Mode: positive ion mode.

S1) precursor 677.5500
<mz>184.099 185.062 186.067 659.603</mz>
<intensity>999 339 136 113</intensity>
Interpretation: Likely inorganic or metal-containing ion. This scan alone may not settle the call. Estimated probability 0.78. RT = 16.0 min

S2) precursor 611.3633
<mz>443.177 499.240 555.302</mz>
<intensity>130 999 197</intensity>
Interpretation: Tentative composition C40H52O3P+. Likely class: Benzene and substituted derivatives. Estimated probability 0.66. RT = 16.0 min.
Possible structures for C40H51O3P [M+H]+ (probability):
  CC(C)(C)c1ccc(OP(Oc2ccc(-c3ccccc3)cc2)Oc2ccc(C(C)(C)C)cc2C(C)(C)C)c(C(C)(C)C)c1 (in silico) 10%
  none of these 90%
Peaks:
  443.177 = C28H28O3P+
  499.240 = C32H36O3P+
  555.302 = C36H44O3P+ (C4H8 lost)

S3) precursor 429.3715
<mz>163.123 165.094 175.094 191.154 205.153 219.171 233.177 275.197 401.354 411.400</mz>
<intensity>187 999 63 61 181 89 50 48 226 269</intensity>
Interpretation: Ion formula C29H49O2+; adduct and structure open. This scan alone may not settle the call. Some main peaks are unassigned, so the spectrum may be mixed. RT = 16.1 min

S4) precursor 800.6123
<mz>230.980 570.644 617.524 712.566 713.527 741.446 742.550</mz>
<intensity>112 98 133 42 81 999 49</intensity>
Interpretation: Tentative composition C45H87NO8P+. This scan alone may not settle the call. Some main peaks are unassigned, so the spectrum may be mixed. RT = 16.1 min

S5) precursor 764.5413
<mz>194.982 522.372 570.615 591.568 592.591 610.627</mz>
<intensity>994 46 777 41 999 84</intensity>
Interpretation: Tentative composition C40H79NO10P+. This scan alone may not settle the call. RT = 16.2 min

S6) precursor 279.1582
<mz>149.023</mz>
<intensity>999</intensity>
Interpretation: C16H23O4+; most likely C16H22O4 as [M+H]+. No structure assigned. Likely class: Benzene and substituted derivatives. Estimated probability 0.97. RT = 16.2 min.
Possible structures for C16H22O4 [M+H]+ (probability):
  Dibutyl phthalate, CCCCOC(=O)c1ccccc1C(=O)OCCCC 30%
  Diisobutyl phthalate, CC(C)COC(=O)c1ccccc1C(=O)OCC(C)C 11%
  MEHP, CCCCC(CC)COC(=O)c1ccccc1C(=O)O 7%
  Octyl hydrogen phthalate, CCCCCCCCOC(=O)c1ccccc1C(=O)O 5%
  none of these 47%
Peaks:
  149.023 = C8H5O3+

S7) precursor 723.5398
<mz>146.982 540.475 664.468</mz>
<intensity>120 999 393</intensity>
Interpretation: A weak lead: SM 34:2;O2, C39H77N2O6P, [M+Na]+. Estimated probability 0.55. RT = 16.3 min.
Peaks:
  146.982 = C2H5NaO4P+
  664.468 = C36H68NNaO6P+ (C3H9N lost)

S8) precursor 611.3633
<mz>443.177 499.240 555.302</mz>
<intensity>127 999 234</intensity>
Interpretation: Tentative composition C40H52O3P+. Likely class: Benzene and substituted derivatives. Estimated probability 0.66. RT = 16.6 min.
Possible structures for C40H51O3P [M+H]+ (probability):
  CC(C)(C)c1ccc(OP(Oc2ccc(-c3ccccc3)cc2)Oc2ccc(C(C)(C)C)cc2C(C)(C)C)c(C(C)(C)C)c1 (in silico) 10%
  none of these 90%
Peaks:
  443.177 = C28H28O3P+
  499.240 = C32H36O3P+
  555.302 = C36H44O3P+ (C4H8 lost)

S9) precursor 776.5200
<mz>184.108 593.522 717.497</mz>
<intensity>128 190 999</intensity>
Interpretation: Tentative composition C44H75NO8P+. This scan alone may not settle the call. Some main peaks are unassigned, so the spectrum may be mixed. RT = 16.7 min

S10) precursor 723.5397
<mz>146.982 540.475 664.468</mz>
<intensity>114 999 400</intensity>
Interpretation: A weak lead: SM 34:2;O2, C39H77N2O6P, [M+Na]+. Estimated probability 0.55. RT = 16.7 min.
Peaks:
  146.982 = C2H5NaO4P+
  664.468 = C36H68NNaO6P+ (C3H9N lost)

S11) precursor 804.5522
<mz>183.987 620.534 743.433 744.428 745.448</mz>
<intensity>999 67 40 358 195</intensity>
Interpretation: Ion formula C46H79NO8P+; adduct and structure open. This scan alone may not settle the call. RT = 16.8 min

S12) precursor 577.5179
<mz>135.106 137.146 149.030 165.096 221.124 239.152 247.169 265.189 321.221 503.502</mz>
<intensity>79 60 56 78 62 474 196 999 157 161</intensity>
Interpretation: Tentative composition C37H69O4+. This scan alone may not settle the call. Some main peaks are unassigned, so the spectrum may be mixed. RT = 16.8 min

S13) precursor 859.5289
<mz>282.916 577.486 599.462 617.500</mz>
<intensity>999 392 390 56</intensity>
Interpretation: Tentative composition C45H80O13P+. This scan alone may not settle the call. Some main peaks are unassigned, so the spectrum may be mixed. RT = 17.0 min

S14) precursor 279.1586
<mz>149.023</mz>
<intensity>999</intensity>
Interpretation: C16H23O4+; most likely C16H22O4 as [M+H]+. No structure assigned. Likely class: Benzene and substituted derivatives. Estimated probability 0.78. RT = 17.1 min.
Possible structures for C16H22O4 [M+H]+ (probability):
  Dibutyl phthalate, CCCCOC(=O)c1ccccc1C(=O)OCCCC 27%
  Diisobutyl phthalate, CC(C)COC(=O)c1ccccc1C(=O)OCC(C)C 8%
  Octyl hydrogen phthalate, CCCCCCCCOC(=O)c1ccccc1C(=O)O 7%
  none of these 58%
Peaks:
  149.023 = C8H5O3+

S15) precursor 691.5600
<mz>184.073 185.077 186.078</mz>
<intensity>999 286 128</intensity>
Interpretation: Likely inorganic or metal-containing ion. This scan alone may not settle the call. Estimated probability 0.59. RT = 17.2 min

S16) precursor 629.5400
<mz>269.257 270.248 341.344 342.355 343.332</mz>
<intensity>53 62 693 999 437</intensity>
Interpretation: Tentative composition C41H71O4+. What was isolated is the M+2 isotope of that ion. RT = 17.2 min

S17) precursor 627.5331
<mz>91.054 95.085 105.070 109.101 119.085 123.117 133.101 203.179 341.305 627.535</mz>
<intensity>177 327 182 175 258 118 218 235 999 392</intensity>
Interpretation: Tentative composition C41H71O4+. RT = 17.3 min.
Peaks:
  91.054 = C7H7+
  95.085 = C7H11+
  105.070 = C8H9+
  109.101 = C8H13+
  119.085 = C9H11+
  123.117 = C9H15+
  133.101 = C10H13+
  203.179 = C15H23+
  341.305 = C21H41O3+
  627.535 = precursor

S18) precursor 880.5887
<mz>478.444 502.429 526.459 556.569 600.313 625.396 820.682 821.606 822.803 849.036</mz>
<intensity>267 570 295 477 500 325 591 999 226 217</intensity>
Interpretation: Tentative composition C45H87NO13P+. This scan alone may not settle the call. RT = 17.4 min

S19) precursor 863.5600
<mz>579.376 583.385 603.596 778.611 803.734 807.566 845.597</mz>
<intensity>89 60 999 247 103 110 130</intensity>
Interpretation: Tentative composition C45H84O13P+. This scan alone may not settle the call. RT = 17.4 min

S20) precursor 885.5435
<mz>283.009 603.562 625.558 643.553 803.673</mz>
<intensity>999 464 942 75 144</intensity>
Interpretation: Tentative composition C45H83NaO13P+. This scan alone may not settle the call. Estimated probability 0.72. RT = 17.4 min.
Peaks:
  283.009 = C11H7O9+

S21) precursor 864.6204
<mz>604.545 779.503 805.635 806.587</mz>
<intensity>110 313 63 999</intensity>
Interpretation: Tentative composition C46H90NO11S+. This scan alone may not settle the call. RT = 17.5 min

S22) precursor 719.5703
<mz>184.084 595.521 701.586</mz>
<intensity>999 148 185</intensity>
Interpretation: A weak lead: SM 34:1;O3, C39H79N2O7P, [M+H]+. This scan alone may not settle the call. Estimated probability 0.57. RT = 17.6 min.
Peaks:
  184.084 = C8H12N2O3+•
  595.521 = C37H72O3P+

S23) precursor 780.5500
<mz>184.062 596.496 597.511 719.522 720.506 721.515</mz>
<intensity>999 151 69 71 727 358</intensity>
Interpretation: Tentative composition C44H79NO8P+. Likely class: Glycerophospholipids. This scan alone may not settle the call. Estimated probability 0.86. RT = 17.8 min.
Peaks:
  720.506 = C42H73O7P+•
  721.515 = C42H74O7P+ (C2H5NO lost)

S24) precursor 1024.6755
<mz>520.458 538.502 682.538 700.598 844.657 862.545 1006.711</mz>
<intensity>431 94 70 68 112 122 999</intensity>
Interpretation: Tentative composition C52H98NO18+. This scan alone may not settle the call. Some main peaks are unassigned, so the spectrum may be mixed. RT = 17.8 min

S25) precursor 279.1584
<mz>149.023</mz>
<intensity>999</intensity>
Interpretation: C16H23O4+; most likely C16H22O4 as [M+H]+. No structure assigned. Likely class: Benzene and substituted derivatives. Estimated probability 0.81. RT = 17.9 min.
Possible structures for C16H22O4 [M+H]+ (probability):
  Dibutyl phthalate, CCCCOC(=O)c1ccccc1C(=O)OCCCC 27%
  Diisobutyl phthalate, CC(C)COC(=O)c1ccccc1C(=O)OCC(C)C 8%
  Octyl hydrogen phthalate, CCCCCCCCOC(=O)c1ccccc1C(=O)O 7%
  none of these 58%
Peaks:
  149.023 = C8H5O3+

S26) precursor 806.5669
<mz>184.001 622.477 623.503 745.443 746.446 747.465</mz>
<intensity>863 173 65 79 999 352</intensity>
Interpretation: Tentative composition C46H81NO8P+. This scan alone may not settle the call. Some main peaks are unassigned, so the spectrum may be mixed. RT = 17.9 min

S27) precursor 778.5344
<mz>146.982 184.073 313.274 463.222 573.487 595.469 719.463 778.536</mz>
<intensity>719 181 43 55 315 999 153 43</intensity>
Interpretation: Tentative composition C42H78NNaO8P+. Likely class: Glycerophospholipids. Estimated probability 0.51. RT = 18.0 min.
Peaks:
  146.982 = C2H5NaO4P+
  313.274 = C19H37O3+
  463.222 = C23H37NaO6P+
  573.487 = C37H65O4+
  719.463 = C39H69NaO8P+ (C3H9N lost)
  778.536 = precursor

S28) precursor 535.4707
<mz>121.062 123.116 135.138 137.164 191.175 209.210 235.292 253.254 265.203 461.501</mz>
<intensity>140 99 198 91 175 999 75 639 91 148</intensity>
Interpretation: Ion formula C34H63O4+; adduct and structure open. This scan alone may not settle the call. RT = 18.1 min

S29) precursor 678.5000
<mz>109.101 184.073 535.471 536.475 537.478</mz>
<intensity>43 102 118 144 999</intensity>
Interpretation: Tentative composition C44H69ClNO2+. This scan alone may not settle the call. RT = 18.1 min

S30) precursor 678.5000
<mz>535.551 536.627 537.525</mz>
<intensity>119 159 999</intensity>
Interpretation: Tentative composition C44H69ClNO2+. This scan alone may not settle the call. Estimated probability 0.70. RT = 18.1 min.
Peaks:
  537.525 = C38H67N+•

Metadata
Instrument: LTQ Velos ETD
Sample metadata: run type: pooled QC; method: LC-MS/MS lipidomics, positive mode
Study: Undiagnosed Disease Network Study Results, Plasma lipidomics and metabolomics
